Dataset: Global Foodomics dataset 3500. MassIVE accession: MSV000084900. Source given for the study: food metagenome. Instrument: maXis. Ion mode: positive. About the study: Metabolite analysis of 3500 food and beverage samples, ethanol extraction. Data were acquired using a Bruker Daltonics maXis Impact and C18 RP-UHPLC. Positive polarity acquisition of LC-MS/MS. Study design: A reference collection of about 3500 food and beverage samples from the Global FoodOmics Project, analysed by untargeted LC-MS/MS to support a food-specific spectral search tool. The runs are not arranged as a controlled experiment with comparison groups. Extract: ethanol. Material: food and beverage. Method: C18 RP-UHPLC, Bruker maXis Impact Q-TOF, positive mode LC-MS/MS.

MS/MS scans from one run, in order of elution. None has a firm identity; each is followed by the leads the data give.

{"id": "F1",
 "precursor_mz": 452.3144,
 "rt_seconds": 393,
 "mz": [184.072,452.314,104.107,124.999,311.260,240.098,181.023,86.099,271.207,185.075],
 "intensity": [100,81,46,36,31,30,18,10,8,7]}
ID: A weak lead: LPC O-14:1, C22H46NO6P, [M+H]+.
Assigned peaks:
- m/z 104.107 C5H14NO+
- m/z 124.999 C2H6O4P+
- m/z 184.072 C5H15NO4P+
- m/z 240.098 C8H19NO5P+
- m/z 271.207 C19H27O+ loss of C3H20NO5P
- m/z 311.260 C19H35O3+ loss of C3H12NO3P
- m/z 452.314 C22H47NO6P+ precursor

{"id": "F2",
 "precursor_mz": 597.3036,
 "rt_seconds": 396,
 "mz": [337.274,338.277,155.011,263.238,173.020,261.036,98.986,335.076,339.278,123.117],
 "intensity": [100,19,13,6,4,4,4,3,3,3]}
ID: A weak lead: LPI 18:2, C27H49O12P, [M+H]+.
Assigned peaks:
- m/z 155.011 C3H8O5P+
- m/z 173.020 C3H10O6P+
- m/z 263.238 C18H31O+
- m/z 337.274 C21H37O3+

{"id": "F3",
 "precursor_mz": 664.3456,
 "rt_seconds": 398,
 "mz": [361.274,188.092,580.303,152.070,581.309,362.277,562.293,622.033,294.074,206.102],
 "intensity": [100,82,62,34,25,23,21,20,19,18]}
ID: Ion C31H55NO12P+, likely [M+H]+ of C31H54NO12P; structure open.
Ranked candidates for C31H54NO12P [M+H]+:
- CCCCCC=CCC=CCC=CCC=CCCCC(=O)OC(CO)COP(=O)(O)OCCNCC1(O)OCC(O)C(O)C1O (in silico): 0.13
- CCCCCC=CCC=CCC=CCC=CCCCC(=O)OCC(O)COP(=O)(O)OCCNCC1(O)OCC(O)C(O)C1O (in silico): 0.06
- something else: 0.81
Assigned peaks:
- m/z 152.070 C8H10NO2+
- m/z 188.092 C8H14NO4+
- m/z 206.102 C8H16NO5+
- m/z 361.274 C23H37O3+
- m/z 562.293 C30H45NO7P+ loss of CH10O5
- m/z 580.303 C30H47NO8P+ loss of CH8O4
- m/z 581.309 C27H50O11P+ loss of C4H5NO

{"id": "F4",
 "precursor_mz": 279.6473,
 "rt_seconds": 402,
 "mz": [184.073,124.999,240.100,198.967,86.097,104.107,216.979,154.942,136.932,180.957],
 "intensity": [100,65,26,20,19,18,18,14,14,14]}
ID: Likely inorganic or metal-containing ion. This scan alone may not settle the call.

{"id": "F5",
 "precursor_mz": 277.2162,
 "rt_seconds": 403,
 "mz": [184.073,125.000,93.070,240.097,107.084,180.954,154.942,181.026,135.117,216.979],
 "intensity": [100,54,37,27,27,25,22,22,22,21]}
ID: Small ions: 135.117 C10H15+, 93.070 C7H9+.

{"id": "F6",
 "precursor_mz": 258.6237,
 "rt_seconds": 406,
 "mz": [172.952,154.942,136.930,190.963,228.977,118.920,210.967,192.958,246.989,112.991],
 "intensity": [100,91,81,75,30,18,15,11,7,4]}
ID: Likely inorganic or metal-containing ion.

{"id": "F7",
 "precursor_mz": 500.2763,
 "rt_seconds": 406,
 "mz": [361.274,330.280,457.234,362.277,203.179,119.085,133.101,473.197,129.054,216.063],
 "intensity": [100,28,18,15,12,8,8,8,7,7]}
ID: Probably LPE 18:2, C23H44NO7P, as [M+Na]+. This scan alone may not settle the call.
Assigned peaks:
- m/z 119.085 C9H11+
- m/z 129.054 C6H9O3+
- m/z 133.101 C10H13+
- m/z 203.179 C15H23+
- m/z 330.280 C22H36NO+ loss of CH8NaO6P
- m/z 457.234 C21H39NaO7P+ loss of C2H5N

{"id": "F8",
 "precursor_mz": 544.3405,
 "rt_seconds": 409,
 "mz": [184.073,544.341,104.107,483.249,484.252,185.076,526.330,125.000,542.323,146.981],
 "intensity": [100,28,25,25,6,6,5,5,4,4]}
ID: Probably LPC 20:4, C28H50NO7P, as [M+H]+.
Assigned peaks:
- m/z 104.107 C5H14NO+
- m/z 125.000 C2H6O4P+
- m/z 184.073 C5H15NO4P+
- m/z 526.330 C28H49NO6P+ loss of H2O
- m/z 544.341 C28H51NO7P+ precursor

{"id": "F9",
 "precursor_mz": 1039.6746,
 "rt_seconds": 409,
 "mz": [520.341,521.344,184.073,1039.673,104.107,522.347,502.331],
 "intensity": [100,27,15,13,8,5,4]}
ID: Best ion formula, uncertain: C52H101N2O14P2+. This scan alone may not settle the call. Some main peaks are unassigned, so the spectrum may be mixed.

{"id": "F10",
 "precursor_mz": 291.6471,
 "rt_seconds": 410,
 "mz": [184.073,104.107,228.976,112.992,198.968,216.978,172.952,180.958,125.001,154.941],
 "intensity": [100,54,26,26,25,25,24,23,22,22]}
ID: Not annotated.

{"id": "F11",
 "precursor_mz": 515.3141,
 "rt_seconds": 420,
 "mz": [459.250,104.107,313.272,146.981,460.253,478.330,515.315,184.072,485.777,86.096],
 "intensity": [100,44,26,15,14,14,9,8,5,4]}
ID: Precursor loses C4H8 to 459.250. Small ions: 104.107 C5H14NO+.

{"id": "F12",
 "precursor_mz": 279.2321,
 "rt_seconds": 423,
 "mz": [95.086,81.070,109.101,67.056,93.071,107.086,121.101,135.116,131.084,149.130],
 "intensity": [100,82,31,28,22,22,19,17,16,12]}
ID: Probably FA 18:3, C18H30O2, as [M+H]+.
Assigned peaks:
- m/z 81.070 C6H9+ loss of C12H22O2
- m/z 93.071 C7H9+ loss of C11H22O2
- m/z 95.086 C7H11+ loss of C11H20O2
- m/z 107.086 C8H11+ loss of C10H20O2
- m/z 109.101 C8H13+ loss of C10H18O2
- m/z 121.101 C9H13+ loss of C9H18O2
- m/z 131.084 C10H11+ loss of C8H20O2
- m/z 135.116 C10H15+ loss of C8H16O2

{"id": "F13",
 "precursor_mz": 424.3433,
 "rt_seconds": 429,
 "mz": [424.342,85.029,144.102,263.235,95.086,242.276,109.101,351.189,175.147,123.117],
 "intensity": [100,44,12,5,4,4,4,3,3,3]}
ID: Composition C25H46NO4+; not identified further. Class: Fatty Acyls.
Assigned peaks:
- m/z 85.029 C4H5O2+
- m/z 95.086 C7H11+
- m/z 109.101 C8H13+
- m/z 123.117 C9H15+
- m/z 144.102 C7H14NO2+
- m/z 175.147 C13H19+
- m/z 424.342 C25H46NO4+ precursor

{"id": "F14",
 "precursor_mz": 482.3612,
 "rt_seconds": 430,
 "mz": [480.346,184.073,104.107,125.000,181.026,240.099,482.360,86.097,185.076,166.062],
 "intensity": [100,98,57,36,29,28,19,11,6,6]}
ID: Probably LPC O-16:0, C24H52NO6P, as [M+H]+.
Assigned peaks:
- m/z 86.097 C5H12N+
- m/z 104.107 C5H14NO+
- m/z 125.000 C2H6O4P+
- m/z 166.062 C5H13NO3P+
- m/z 181.026 C5H10O5P+
- m/z 184.073 C5H15NO4P+
- m/z 240.099 C8H19NO5P+
- m/z 482.360 C24H53NO6P+ precursor

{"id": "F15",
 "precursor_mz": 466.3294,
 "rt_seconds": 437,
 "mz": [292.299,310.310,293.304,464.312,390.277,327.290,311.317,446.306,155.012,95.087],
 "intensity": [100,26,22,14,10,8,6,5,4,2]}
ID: Probably LPE O-18:1, C23H48NO6P, as [M+H]+.
Assigned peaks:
- m/z 292.299 C20H38N+ loss of C3H11O6P
- m/z 310.310 C20H40NO+ loss of C3H9O5P
- m/z 327.290 C20H39O3+ loss of C3H10NO3P
- m/z 390.277 C20H41NO4P+ loss of C3H8O2

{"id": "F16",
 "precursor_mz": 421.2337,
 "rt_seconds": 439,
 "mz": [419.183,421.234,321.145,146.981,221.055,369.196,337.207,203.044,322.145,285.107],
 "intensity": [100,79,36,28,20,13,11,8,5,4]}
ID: Composition C18H39NaO7P+; not identified further.

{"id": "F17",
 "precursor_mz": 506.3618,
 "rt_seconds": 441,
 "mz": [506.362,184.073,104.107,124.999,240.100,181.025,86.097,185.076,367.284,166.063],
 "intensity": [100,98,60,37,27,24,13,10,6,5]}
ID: A weak lead: LPC O-18:2, C26H52NO6P, [M+H]+.
Assigned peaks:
- m/z 86.097 C5H12N+
- m/z 104.107 C5H14NO+
- m/z 124.999 C2H6O4P+
- m/z 166.063 C5H13NO3P+
- m/z 181.025 C5H10O5P+
- m/z 184.073 C5H15NO4P+

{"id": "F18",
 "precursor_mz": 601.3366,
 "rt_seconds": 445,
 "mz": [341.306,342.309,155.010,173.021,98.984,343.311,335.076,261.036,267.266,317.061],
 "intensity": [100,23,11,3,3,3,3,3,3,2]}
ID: Probably LPI 18:0, C27H53O12P, as [M+H]+.
Assigned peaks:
- m/z 155.010 C3H8O5P+
- m/z 341.306 C21H41O3+

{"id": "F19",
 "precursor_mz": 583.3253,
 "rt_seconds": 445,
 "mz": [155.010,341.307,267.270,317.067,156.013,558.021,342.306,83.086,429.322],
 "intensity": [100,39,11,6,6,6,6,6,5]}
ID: Probably LPI 18:0, C27H53O12P, as [M+H-H2O]+.
Assigned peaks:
- m/z 83.086 C6H11+
- m/z 155.010 C3H8O5P+
- m/z 267.270 C18H35O+
- m/z 341.307 C21H41O3+
- m/z 429.322 C24H45O6+ loss of C3H7O5P

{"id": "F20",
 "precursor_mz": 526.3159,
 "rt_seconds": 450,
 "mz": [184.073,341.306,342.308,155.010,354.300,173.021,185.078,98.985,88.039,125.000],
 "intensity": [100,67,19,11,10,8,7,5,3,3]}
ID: A weak lead: LPS 18:0, C24H48NO9P, [M+H]+.
Assigned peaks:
- m/z 98.985 H4O4P+
- m/z 155.010 C3H8O5P+
- m/z 173.021 C3H10O6P+
- m/z 184.073 C5H15NO4P+
- m/z 341.306 C21H41O3+ loss of C3H8NO6P
- m/z 354.300 C21H40NO3+ loss of C3H9O6P

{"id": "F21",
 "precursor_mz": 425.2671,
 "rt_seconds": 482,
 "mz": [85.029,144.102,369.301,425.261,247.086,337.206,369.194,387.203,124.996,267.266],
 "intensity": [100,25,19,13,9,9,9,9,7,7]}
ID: Ion C20H42O7P+, likely [M+H]+ of C20H41O7P; structure open. This scan alone may not settle the call.
Ranked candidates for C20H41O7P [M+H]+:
- CCCCCCCCCCCCCCCC(=O)OCC(O)COP(=O)(O)OC: 0.31
- CCCCCCCCCC(=O)OC(CCCCCC)COP(=O)(O)OCCO: 0.03
- something else: 0.66
Assigned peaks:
- m/z 85.029 C4H5O2+
- m/z 267.266 C18H35O+ loss of C2H7O6P

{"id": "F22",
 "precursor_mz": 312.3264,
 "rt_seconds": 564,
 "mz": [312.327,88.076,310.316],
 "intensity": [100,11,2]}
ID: Ion C20H42NO+, likely [M+H]+ of C20H41NO; structure open.
Ranked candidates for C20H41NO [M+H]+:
- 4-hexadecylmorpholine, CCCCCCCCCCCCCCCCN1CCOCC1: 0.20
- something else: 0.80
Assigned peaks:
- m/z 88.076 C4H10NO+
- m/z 312.327 C20H42NO+ precursor

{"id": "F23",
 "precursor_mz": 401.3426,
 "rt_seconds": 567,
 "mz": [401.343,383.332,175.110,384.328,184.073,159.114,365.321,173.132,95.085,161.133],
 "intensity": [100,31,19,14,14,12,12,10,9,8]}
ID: Precursor loses H2O to 383.332, 2 H2O to 365.321. Small ions: 161.133 C12H17+, 95.085 C7H11+.

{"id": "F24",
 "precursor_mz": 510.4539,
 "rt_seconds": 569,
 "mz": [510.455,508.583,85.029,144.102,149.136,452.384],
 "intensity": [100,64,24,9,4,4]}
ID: Best ion formula, uncertain: C31H60NO4+.

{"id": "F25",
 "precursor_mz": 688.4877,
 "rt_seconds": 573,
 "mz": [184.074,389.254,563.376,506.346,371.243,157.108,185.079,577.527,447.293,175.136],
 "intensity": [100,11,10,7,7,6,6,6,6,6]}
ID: Best ion formula, uncertain: C37H71NO8P+.
Assigned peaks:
- m/z 184.074 C5H15NO4P+

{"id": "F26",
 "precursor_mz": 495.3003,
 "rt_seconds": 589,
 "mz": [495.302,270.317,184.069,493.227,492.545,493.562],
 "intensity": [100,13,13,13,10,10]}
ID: Best ion formula, uncertain: C33H39N2O2+. This scan alone may not settle the call.

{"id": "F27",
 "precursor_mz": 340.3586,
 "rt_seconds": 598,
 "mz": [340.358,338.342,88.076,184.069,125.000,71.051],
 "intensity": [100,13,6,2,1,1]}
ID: Composition C22H46NO+; not identified further.

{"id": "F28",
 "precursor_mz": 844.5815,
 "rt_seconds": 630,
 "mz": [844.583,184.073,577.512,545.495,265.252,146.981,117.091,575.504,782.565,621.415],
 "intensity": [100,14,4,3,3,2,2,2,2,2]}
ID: Best ion formula, uncertain: C47H84NNaO8P+. This ion alone may not settle the call.
Assigned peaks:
- m/z 117.091 C6H13O2+
- m/z 146.981 C2H5NaO4P+
- m/z 545.495 C36H65O3+
- m/z 844.583 C47H84NNaO8P+ precursor

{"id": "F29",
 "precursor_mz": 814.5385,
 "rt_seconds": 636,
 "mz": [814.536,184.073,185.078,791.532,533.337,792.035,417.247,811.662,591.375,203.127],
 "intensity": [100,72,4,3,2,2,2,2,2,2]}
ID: Composition C47H77NO8P+; not identified further. Class: Glycerophospholipids. This scan alone may not settle the call.
Assigned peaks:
- m/z 184.073 C5H15NO4P+
- m/z 814.536 C47H77NO8P+ precursor

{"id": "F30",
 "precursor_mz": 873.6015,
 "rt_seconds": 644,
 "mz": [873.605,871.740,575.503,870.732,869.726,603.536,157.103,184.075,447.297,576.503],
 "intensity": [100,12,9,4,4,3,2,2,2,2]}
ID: Unknown.

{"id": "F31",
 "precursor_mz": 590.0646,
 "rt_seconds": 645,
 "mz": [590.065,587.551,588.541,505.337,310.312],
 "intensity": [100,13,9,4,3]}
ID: Likely inorganic or metal-containing ion. This scan alone may not settle the call.

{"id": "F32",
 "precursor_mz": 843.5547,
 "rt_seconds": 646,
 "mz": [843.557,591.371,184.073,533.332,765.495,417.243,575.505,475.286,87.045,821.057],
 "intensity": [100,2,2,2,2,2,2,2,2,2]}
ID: Small ions: 87.045 C4H7O2+.

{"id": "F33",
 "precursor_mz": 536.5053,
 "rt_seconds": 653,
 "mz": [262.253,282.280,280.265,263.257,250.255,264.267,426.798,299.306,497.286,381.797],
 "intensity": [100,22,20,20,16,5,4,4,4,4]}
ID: A weak lead: Cer 34:2;O2, C34H65NO3, [M+H]+.
Assigned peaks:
- m/z 250.255 C17H32N+
- m/z 262.253 C18H32N+
- m/z 264.267 C18H34N+
- m/z 280.265 C18H34NO+
- m/z 282.280 C18H36NO+

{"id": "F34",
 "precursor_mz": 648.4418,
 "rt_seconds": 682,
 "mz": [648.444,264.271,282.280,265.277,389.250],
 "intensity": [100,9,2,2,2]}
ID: Best ion formula, uncertain: C39H63NNaO3S+. This scan alone may not settle the call.
Assigned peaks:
- m/z 264.271 C18H34N+
- m/z 282.280 C18H36NO+
- m/z 648.444 C39H63NNaO3S+ precursor
